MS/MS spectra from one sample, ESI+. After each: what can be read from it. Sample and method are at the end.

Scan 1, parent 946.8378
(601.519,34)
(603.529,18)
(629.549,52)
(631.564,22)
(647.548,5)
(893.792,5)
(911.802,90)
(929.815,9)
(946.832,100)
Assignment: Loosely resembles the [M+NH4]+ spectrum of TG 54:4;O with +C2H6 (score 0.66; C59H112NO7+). Losses from the precursor: NH3 to 929.815, H2O + NH3 to 911.802. It comes off at 9.6 min.

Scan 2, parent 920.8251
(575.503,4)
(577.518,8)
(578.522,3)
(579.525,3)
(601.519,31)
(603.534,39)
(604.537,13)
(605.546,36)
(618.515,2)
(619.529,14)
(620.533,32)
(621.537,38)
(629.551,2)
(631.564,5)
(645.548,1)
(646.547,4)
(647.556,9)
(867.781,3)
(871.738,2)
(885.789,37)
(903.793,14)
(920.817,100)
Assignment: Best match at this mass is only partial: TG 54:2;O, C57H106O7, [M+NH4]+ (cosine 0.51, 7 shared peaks). Losses from the precursor: H2O + NH3 to 885.789. It comes off at 9.7 min.

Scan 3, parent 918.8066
(337.273,5) <C21H37O3+>
(571.471,3)
(573.486,32) <C37H65O4+>
(577.520,5) <C37H69O4+>
(591.499,4) <C37H67O5+>
(597.486,29)
(599.503,34)
(603.533,38) <C39H71O4+>
(605.549,40) <C39H73O4+>
(617.513,62) <C39H69O5+>
(619.529,100) <C39H71O5+>
(621.487,25)
(621.545,6) <C39H73O5+>
(623.503,12)
(645.539,10)
(647.497,9)
(901.769,41)
Assignment: Ion formula probably C57H108NO7+. It comes off at 9.8 min.

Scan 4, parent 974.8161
(116.145,20)
(117.146,5)
(118.085,1)
(118.117,1)
(144.121,1)
(293.225,1)
(311.232,1)
(575.509,3) <C40H65NO+•>
(576.517,1) <C40H66NO+>
(601.514,1)
(625.509,3) <C40H67NO4+•>
(627.542,5)
(627.575,1)
(629.554,9) <C41H73O4+>
(647.499,2)
(649.522,2) <C43H69O4+>
(653.536,6) <C42H71NO4+•>
(653.565,4) <C47H73O+>
(675.525,1)
(957.758,1)
(957.791,8) <C63H105O6+>
(974.825,100) <precursor>
Assignment: Ion formula probably C63H108NO6+. This scan alone may not settle the call. It comes off at 10.3 min.

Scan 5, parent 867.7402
(563.507,12) <C36H67O4+>
(565.519,8)
(589.500,5)
(603.520,1)
(867.742,100) <precursor>
Assignment: Ion formula probably C54H100NaO6+. It comes off at 10.5 min.

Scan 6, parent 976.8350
(102.088,1)
(116.143,34)
(117.149,10)
(118.089,1)
(118.122,1)
(157.103,2)
(341.301,1)
(619.530,2) <C39H71O5+>
(629.549,3) <C41H73O4+>
(631.564,27) <C41H75O4+>
(677.549,5) <C45H73O4+>
(976.833,100) <precursor>
Assignment: Ion formula probably C63H110NO6+. It comes off at 10.5 min.

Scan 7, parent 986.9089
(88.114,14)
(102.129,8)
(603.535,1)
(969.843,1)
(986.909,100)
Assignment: Ion formula probably C63H120NO6+. This scan alone may not settle the call. It comes off at 10.7 min.

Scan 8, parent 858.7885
(573.487,8) <C37H65O4+>
(575.504,14) <C37H67O4+>
(601.520,100) <C39H69O4+>
(858.790,35) <precursor>
Assignment: Ion formula probably C55H104NO5+. It comes off at 10.7 min.

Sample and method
Method: positive ion mode
Run type: pooled QC
Study: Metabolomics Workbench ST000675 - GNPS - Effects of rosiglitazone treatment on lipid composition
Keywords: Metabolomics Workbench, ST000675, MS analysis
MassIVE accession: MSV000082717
